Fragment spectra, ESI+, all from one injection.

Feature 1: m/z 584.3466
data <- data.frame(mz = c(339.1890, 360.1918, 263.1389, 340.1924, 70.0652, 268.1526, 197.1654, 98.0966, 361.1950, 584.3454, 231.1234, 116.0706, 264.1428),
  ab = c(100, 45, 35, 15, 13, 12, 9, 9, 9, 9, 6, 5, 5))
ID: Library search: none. No confident formula. Fragments with one fitting formula: 98.0966 C6H12N+, 70.0652 C4H8N+. Eluted at 6.7 min.

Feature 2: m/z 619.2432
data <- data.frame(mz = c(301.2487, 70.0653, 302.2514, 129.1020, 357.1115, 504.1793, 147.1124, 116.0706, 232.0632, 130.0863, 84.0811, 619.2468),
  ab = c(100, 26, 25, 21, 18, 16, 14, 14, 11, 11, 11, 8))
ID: C29H39N4O9S+; most likely C29H38N4O9S as [M+H]+. No structure assigned. A better scan would help confirm this. (p = 0.78). Eluted at 6.7 min.

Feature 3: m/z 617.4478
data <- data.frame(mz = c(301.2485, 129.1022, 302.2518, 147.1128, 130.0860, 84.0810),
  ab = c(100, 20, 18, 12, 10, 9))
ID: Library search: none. No confident formula. Fragments with one fitting formula: 147.1128 C6H15N2O2+, 130.0860 C6H12NO2+, 129.1022 C6H13N2O+. Eluted at 6.7 min.

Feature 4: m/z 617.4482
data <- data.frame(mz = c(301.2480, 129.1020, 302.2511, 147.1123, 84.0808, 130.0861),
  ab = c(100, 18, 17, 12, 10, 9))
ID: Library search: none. No confident formula. Fragments with one fitting formula: 147.1123 C6H15N2O2+, 129.1020 C6H13N2O+, 84.0808 C5H10N+. Eluted at 6.8 min.

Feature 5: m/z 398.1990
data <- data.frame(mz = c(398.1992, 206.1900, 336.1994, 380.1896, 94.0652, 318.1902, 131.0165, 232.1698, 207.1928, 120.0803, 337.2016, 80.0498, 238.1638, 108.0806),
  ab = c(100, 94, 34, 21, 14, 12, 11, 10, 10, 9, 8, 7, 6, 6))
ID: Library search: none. Formula candidates: C20H32NO5S+ (84% of fragment height). Neutral losses: H2O to 380.1896. Fragments with one fitting formula: 120.0803 C8H10N+, 94.0652 C6H8N+, 80.0498 C5H6N+. Eluted at 6.8 min.

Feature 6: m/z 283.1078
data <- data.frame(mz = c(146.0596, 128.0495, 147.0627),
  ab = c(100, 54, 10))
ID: C16H15N2O3+; most likely C16H14N2O3 as [M+H]+. No structure assigned. (p = 0.87). Eluted at 7.0 min.

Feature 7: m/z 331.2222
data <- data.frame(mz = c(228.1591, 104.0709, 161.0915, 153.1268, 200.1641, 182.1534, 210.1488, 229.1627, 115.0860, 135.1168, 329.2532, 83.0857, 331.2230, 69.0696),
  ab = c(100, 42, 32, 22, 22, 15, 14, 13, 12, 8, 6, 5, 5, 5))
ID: Tentative composition C16H31N2O5+. (p = 0.69). Eluted at 7.2 min.
Possible structures for C16H30N2O5 [M+H]+ (probability): CCCCCCCC(O)CC(=O)NCC(=O)NC(CC)C(=O)O (in silico) 12%; something else 88%

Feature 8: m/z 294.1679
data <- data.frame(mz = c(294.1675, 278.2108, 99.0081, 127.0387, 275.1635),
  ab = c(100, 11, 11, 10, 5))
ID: Ion formula C14H25NNaO4+; adduct and structure open. Likely class: Carboxylic acids and derivatives. This ion alone may not settle the call. (p = 0.96). Eluted at 7.2 min.

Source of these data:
Organism or sample type: Burkholderia
Instrument: impact
Preparation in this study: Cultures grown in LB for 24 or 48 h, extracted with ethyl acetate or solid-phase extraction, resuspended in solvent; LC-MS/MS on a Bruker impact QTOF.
Time: 24 h
Strain: Burkholderia multivorans CF-1
Medium: LB
Extract: solid-phase extraction
Data set: Burkholderia trimethoprim LB
